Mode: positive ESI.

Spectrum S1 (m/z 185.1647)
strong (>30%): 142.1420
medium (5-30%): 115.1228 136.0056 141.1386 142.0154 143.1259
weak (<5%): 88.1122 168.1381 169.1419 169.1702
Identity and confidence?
Composition C10H21N2O+; not identified further. Much of the strong signal is not assigned to this ion. Elutes at 55.0 min.

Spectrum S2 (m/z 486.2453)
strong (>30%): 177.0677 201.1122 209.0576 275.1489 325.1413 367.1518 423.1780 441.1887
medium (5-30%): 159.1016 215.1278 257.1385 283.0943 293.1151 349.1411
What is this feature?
Losses from the precursor: C2H7N to 441.1887. Ranked ion formulas (unconfirmed): C25H37NNaO7+ (97% of fragment height). Elutes at 55.6 min.

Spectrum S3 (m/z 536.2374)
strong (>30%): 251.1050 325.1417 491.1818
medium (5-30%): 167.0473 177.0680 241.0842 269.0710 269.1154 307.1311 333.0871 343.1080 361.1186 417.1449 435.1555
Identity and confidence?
Losses from the precursor: C2H7N to 491.1818. Ranked ion formulas (unconfirmed): C25H40NNaO8P+ (100% of fragment height). Elutes at 55.7 min.

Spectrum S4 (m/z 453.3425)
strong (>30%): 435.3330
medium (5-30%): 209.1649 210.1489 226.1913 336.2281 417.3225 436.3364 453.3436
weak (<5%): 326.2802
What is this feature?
Tentatively O=C1CCCCC(=O)NCCCCCCNC(=O)CCCCC(=O)NCCCCCCN1 (C24H44N4O4, [M+H]+). Class: Lactams. Estimated probability 0.65. Elutes at 56.0 min.
Peaks:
- m/z 209.1649 C12H21N2O+
- m/z 210.1489 C12H20NO2+
- m/z 226.1913 C12H24N3O+
- m/z 336.2281 C18H30N3O3+
- m/z 417.3225 C24H41N4O2+
- m/z 435.3330 C24H43N4O3+
- m/z 453.3436 C24H45N4O4+ (precursor)
Possible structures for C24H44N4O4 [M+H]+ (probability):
- 65% O=C1CCCCC(=O)NCCCCCCNC(=O)CCCCC(=O)NCCCCCCN1
- 8% O=C1CCCCCNC(=O)CCCCCNC(=O)CCCCCNC(=O)CCCCCN1
- 27% not listed

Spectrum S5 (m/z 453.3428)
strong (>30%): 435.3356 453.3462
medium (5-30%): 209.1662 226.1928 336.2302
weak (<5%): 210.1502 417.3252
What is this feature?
Tentatively O=C1CCCCC(=O)NCCCCCCNC(=O)CCCCC(=O)NCCCCCCN1 (C24H44N4O4, [M+H]+). Class: Lactams. Estimated probability 0.64. Elutes at 56.8 min.
Peaks:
- m/z 209.1662 C12H21N2O+
- m/z 435.3356 C24H43N4O3+
- m/z 453.3462 C24H45N4O4+ (precursor)
Possible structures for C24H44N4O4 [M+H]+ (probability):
- 64% O=C1CCCCC(=O)NCCCCCCNC(=O)CCCCC(=O)NCCCCCCN1
- 8% O=C1CCCCCNC(=O)CCCCCNC(=O)CCCCCNC(=O)CCCCCN1
- 28% not listed

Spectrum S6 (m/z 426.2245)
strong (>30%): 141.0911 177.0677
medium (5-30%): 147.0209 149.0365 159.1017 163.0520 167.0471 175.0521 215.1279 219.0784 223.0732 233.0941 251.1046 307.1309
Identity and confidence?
Ranked ion formulas (unconfirmed): C18H37NO8P+ (100% of fragment height). Elutes at 57.2 min.

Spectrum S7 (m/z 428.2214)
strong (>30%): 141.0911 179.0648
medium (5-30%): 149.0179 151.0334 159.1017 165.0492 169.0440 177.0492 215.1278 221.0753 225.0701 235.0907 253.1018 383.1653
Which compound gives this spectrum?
Losses from the precursor: C2H7N to 383.1653. Ranked ion formulas (unconfirmed): C20H34N3O5S+ (97% of fragment height). Elutes at 57.3 min.

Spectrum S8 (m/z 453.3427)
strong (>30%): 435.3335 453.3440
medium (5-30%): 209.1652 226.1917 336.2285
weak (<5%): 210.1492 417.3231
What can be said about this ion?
Tentatively O=C1CCCCC(=O)NCCCCCCNC(=O)CCCCC(=O)NCCCCCCN1 (C24H44N4O4, [M+H]+). Class: Lactams. Estimated probability 0.64. Elutes at 57.3 min.
Peaks:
- m/z 209.1652 C12H21N2O+
- m/z 226.1917 C12H24N3O+
- m/z 336.2285 C18H30N3O3+
- m/z 435.3335 C24H43N4O3+
- m/z 453.3440 C24H45N4O4+ (precursor)
Possible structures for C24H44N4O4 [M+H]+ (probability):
- 64% O=C1CCCCC(=O)NCCCCCCNC(=O)CCCCC(=O)NCCCCCCN1
- 8% O=C1CCCCCNC(=O)CCCCCNC(=O)CCCCCNC(=O)CCCCCN1
- 28% not listed

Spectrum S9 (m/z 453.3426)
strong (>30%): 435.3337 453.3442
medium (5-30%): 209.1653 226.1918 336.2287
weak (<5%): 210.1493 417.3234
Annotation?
Tentatively O=C1CCCCC(=O)NCCCCCCNC(=O)CCCCC(=O)NCCCCCCN1 (C24H44N4O4, [M+H]+). Class: Lactams. Estimated probability 0.64. Elutes at 57.8 min.
Peaks:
- m/z 209.1653 C12H21N2O+
- m/z 226.1918 C12H24N3O+
- m/z 336.2287 C18H30N3O3+
- m/z 435.3337 C24H43N4O3+
- m/z 453.3442 C24H45N4O4+ (precursor)
Possible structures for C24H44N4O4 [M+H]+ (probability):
- 64% O=C1CCCCC(=O)NCCCCCCNC(=O)CCCCC(=O)NCCCCCCN1
- 8% O=C1CCCCCNC(=O)CCCCCNC(=O)CCCCCNC(=O)CCCCCN1
- 28% not listed

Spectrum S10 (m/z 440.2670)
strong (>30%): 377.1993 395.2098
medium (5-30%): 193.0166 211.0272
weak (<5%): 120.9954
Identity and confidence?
Losses from the precursor: C2H7N to 395.2098. Ranked ion formulas (unconfirmed): C20H42NO7S+ (100% of fragment height). If C20H42NO7S+: assigned ions: 395.2098 C18H35O7S+, 377.1993 C18H33O6S+, 211.0272 C6H11O6S+, 193.0166 C6H9O5S+, 120.9954 C3H5O3S+. Elutes at 58.2 min.

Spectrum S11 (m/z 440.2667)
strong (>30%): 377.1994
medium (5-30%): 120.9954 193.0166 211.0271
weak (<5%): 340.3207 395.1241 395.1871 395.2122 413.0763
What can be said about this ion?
Ranked ion formulas (unconfirmed): C20H42NO7S+ (74% of fragment height). If C20H42NO7S+: assigned ions: 395.2122 C18H35O7S+, 377.1994 C18H33O6S+, 211.0271 C6H11O6S+, 193.0166 C6H9O5S+, 120.9954 C3H5O3S+. Elutes at 58.9 min.

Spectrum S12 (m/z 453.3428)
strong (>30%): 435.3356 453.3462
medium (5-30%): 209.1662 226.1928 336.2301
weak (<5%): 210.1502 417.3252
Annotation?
Tentatively O=C1CCCCC(=O)NCCCCCCNC(=O)CCCCC(=O)NCCCCCCN1 (C24H44N4O4, [M+H]+). Class: Lactams. Estimated probability 0.64. Elutes at 58.9 min.
Peaks:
- m/z 209.1662 C12H21N2O+
- m/z 435.3356 C24H43N4O3+
- m/z 453.3462 C24H45N4O4+ (precursor)
Possible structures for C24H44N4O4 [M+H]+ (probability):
- 64% O=C1CCCCC(=O)NCCCCCCNC(=O)CCCCC(=O)NCCCCCCN1
- 8% O=C1CCCCCNC(=O)CCCCCNC(=O)CCCCCNC(=O)CCCCCN1
- 28% not listed

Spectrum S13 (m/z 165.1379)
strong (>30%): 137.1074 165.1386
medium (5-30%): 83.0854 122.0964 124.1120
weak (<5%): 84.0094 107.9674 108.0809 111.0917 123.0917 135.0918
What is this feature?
Ion formula probably C10H17N2+. Estimated probability 0.54. Elutes at 59.1 min.
Peaks:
- m/z 83.0854 C6H11+
- m/z 108.0809 C7H10N+
- m/z 111.0917 C6H11N2+
- m/z 122.0964 C8H12N+
- m/z 124.1120 C8H14N+
- m/z 137.1074 C8H13N2+
- m/z 165.1386 C10H17N2+ (precursor)
Possible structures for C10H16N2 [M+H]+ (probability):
- 9% decanedinitrile, N#CCCCCCCCCC#N
- 8% C1=C(C2=NCCCC2)CCCN1
- 83% not listed

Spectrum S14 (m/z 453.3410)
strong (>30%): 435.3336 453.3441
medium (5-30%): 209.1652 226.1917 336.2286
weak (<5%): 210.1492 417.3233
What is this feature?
Tentatively O=C1CCCCC(=O)NCCCCCCNC(=O)CCCCC(=O)NCCCCCCN1 (C24H44N4O4, [M+H]+). Class: Lactams. Estimated probability 0.64. Elutes at 59.5 min.
Peaks:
- m/z 209.1652 C12H21N2O+
- m/z 226.1917 C12H24N3O+
- m/z 336.2286 C18H30N3O3+
- m/z 435.3336 C24H43N4O3+
- m/z 453.3441 C24H45N4O4+ (precursor)
Possible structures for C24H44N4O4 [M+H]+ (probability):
- 64% O=C1CCCCC(=O)NCCCCCCNC(=O)CCCCC(=O)NCCCCCCN1
- 8% O=C1CCCCCNC(=O)CCCCCNC(=O)CCCCCNC(=O)CCCCCN1
- 28% not listed

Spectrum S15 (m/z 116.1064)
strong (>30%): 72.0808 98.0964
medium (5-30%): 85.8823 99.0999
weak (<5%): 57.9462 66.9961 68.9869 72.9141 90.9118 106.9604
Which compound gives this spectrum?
Losses from the precursor: H2O to 98.0964. Ranked ion formulas (unconfirmed): C6H14NO+ (49% of fragment height). Top candidate: [M+H]+ of C6H13NO. If C6H14NO+: peaks explained: 98.0964 C6H12N+, 72.0808 C4H10N+. Elutes at 59.7 min.

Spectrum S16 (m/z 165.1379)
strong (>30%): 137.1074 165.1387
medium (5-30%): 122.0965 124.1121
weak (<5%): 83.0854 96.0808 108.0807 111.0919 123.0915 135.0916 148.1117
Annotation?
Ion formula probably C10H17N2+. Estimated probability 0.54. Elutes at 60.9 min.
Peaks:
- m/z 83.0854 C6H11+
- m/z 108.0807 C7H10N+
- m/z 111.0919 C6H11N2+
- m/z 122.0965 C8H12N+
- m/z 124.1121 C8H14N+
- m/z 137.1074 C8H13N2+
- m/z 148.1117 C10H14N+
- m/z 165.1387 C10H17N2+ (precursor)
Possible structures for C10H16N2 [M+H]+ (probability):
- 9% decanedinitrile, N#CCCCCCCCCC#N
- 8% C1=C(C2=NCCCC2)CCCN1
- 83% not listed

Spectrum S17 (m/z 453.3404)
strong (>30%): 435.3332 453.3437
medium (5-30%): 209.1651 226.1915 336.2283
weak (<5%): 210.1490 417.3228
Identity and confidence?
Tentatively O=C1CCCCC(=O)NCCCCCCNC(=O)CCCCC(=O)NCCCCCCN1 (C24H44N4O4, [M+H]+). Class: Lactams. Estimated probability 0.64. Elutes at 61.2 min.
Peaks:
- m/z 209.1651 C12H21N2O+
- m/z 226.1915 C12H24N3O+
- m/z 336.2283 C18H30N3O3+
- m/z 435.3332 C24H43N4O3+
- m/z 453.3437 C24H45N4O4+ (precursor)
Possible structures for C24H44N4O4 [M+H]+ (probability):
- 64% O=C1CCCCC(=O)NCCCCCCNC(=O)CCCCC(=O)NCCCCCCN1
- 8% O=C1CCCCCNC(=O)CCCCCNC(=O)CCCCCNC(=O)CCCCCN1
- 28% not listed

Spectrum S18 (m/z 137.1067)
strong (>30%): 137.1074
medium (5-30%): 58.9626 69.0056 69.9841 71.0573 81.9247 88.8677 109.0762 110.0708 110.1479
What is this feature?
Ion formula probably C8H13N2+. Elutes at 61.6 min.

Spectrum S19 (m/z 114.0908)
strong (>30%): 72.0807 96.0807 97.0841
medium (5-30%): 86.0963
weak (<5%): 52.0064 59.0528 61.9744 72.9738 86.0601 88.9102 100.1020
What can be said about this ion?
Ion C6H12NO+, likely [M+H]+ of C6H11NO; structure open. This scan alone may not settle the call. Estimated probability 0.90. Elutes at 61.9 min.
Peaks:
- m/z 72.0807 C4H10N+
- m/z 86.0601 C4H8NO+
- m/z 86.0963 C5H12N+
- m/z 96.0807 C6H10N+

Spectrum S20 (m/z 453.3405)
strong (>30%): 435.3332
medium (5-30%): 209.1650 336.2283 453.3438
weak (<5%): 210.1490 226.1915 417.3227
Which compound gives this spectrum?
Tentatively O=C1CCCCC(=O)NCCCCCCNC(=O)CCCCC(=O)NCCCCCCN1 (C24H44N4O4, [M+H]+). Class: Lactams. Estimated probability 0.64. Elutes at 62.2 min.
Peaks:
- m/z 209.1650 C12H21N2O+
- m/z 226.1915 C12H24N3O+
- m/z 336.2283 C18H30N3O3+
- m/z 435.3332 C24H43N4O3+
- m/z 453.3438 C24H45N4O4+ (precursor)
Possible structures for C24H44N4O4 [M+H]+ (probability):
- 64% O=C1CCCCC(=O)NCCCCCCNC(=O)CCCCC(=O)NCCCCCCN1
- 8% O=C1CCCCCNC(=O)CCCCCNC(=O)CCCCCNC(=O)CCCCCN1
- 28% not listed

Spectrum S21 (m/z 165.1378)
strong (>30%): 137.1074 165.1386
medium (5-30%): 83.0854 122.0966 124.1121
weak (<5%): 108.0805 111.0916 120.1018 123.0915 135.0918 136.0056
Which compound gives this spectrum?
Ion formula probably C10H17N2+. Estimated probability 0.54. Elutes at 62.4 min.
Peaks:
- m/z 83.0854 C6H11+
- m/z 122.0966 C8H12N+
- m/z 123.0915 C7H11N2+
- m/z 124.1121 C8H14N+
- m/z 137.1074 C8H13N2+
- m/z 165.1386 C10H17N2+ (precursor)
Possible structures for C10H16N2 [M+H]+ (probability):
- 9% decanedinitrile, N#CCCCCCCCCC#N
- 8% C1=C(C2=NCCCC2)CCCN1
- 83% not listed

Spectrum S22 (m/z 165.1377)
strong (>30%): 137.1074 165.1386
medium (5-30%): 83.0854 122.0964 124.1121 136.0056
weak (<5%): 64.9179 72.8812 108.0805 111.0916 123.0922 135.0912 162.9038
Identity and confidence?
Ion formula probably C10H17N2+. Estimated probability 0.54. Elutes at 63.0 min.
Peaks:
- m/z 83.0854 C6H11+
- m/z 122.0964 C8H12N+
- m/z 124.1121 C8H14N+
- m/z 137.1074 C8H13N2+
- m/z 165.1386 C10H17N2+ (precursor)
Possible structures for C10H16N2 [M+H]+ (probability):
- 9% decanedinitrile, N#CCCCCCCCCC#N
- 8% C1=C(C2=NCCCC2)CCCN1
- 83% not listed

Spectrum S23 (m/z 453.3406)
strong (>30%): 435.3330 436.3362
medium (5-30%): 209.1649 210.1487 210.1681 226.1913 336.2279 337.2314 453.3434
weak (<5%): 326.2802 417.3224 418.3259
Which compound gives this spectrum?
Composition C24H45N4O4+; not identified further. Class: Lactams. Estimated probability 1.00. Elutes at 63.1 min.
Peaks:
- m/z 209.1649 C12H21N2O+
- m/z 210.1487 C12H20NO2+
- m/z 226.1913 C12H24N3O+
- m/z 336.2279 C18H30N3O3+
- m/z 417.3224 C24H41N4O2+
- m/z 435.3330 C24H43N4O3+
- m/z 453.3434 C24H45N4O4+ (precursor)

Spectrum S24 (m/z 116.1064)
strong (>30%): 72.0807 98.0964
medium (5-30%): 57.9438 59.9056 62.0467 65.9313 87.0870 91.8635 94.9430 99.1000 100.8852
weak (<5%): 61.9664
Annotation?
Losses from the precursor: H2O to 98.0964. Ranked ion formulas (unconfirmed): C6H14NO+ (42% of fragment height). Top candidate: [M+H]+ of C6H13NO. If C6H14NO+: fragments: 98.0964 C6H12N+, 72.0807 C4H10N+. Elutes at 63.1 min.

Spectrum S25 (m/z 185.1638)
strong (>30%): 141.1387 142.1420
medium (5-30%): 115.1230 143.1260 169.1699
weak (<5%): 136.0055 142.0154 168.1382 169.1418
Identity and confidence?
Composition C10H21N2O+; not identified further. Much of the strong signal is not assigned to this ion. Elutes at 63.4 min.

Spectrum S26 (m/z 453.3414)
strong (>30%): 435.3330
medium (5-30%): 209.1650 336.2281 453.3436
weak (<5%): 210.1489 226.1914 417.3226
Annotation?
Tentatively O=C1CCCCC(=O)NCCCCCCNC(=O)CCCCC(=O)NCCCCCCN1 (C24H44N4O4, [M+H]+). Class: Lactams. Estimated probability 0.64. Elutes at 63.9 min.
Peaks:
- m/z 209.1650 C12H21N2O+
- m/z 226.1914 C12H24N3O+
- m/z 336.2281 C18H30N3O3+
- m/z 435.3330 C24H43N4O3+
- m/z 453.3436 C24H45N4O4+ (precursor)
Possible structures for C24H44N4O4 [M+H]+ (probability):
- 64% O=C1CCCCC(=O)NCCCCCCNC(=O)CCCCC(=O)NCCCCCCN1
- 8% O=C1CCCCCNC(=O)CCCCCNC(=O)CCCCCNC(=O)CCCCCN1
- 28% not listed

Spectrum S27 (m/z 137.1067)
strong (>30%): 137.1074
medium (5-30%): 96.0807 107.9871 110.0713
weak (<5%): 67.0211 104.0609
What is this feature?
Ion formula probably C8H13N2+. Elutes at 64.1 min.

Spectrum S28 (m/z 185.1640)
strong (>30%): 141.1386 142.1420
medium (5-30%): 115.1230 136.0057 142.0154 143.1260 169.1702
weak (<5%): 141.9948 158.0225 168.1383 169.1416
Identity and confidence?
Composition C10H21N2O+; not identified further. Much of the strong signal is not assigned to this ion. Elutes at 64.2 min.

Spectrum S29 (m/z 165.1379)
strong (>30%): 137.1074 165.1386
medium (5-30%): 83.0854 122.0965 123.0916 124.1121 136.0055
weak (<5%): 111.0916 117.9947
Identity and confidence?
Ion formula probably C10H17N2+. Estimated probability 0.54. Elutes at 64.2 min.
Peaks:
- m/z 83.0854 C6H11+
- m/z 111.0916 C6H11N2+
- m/z 122.0965 C8H12N+
- m/z 123.0916 C7H11N2+
- m/z 124.1121 C8H14N+
- m/z 137.1074 C8H13N2+
- m/z 165.1386 C10H17N2+ (precursor)
Possible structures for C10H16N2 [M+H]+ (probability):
- 9% decanedinitrile, N#CCCCCCCCCC#N
- 8% C1=C(C2=NCCCC2)CCCN1
- 83% not listed

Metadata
Source given for the study: environmental samples
MS platform: LTQ Orbitrap Velos Pro
Material: stream water
Setting: West Elk stream
Time: day 0
Microcosm type: abiotic
Treatment: DBNPA biocide
Health: hydraulic fracturing unimpacted
Dataset: The impacts of the biocide 2-2-dibromo-3-nitrilopropionamide on microbial community structure and degradation potential in streams impacted by hydraulic fracturing activity
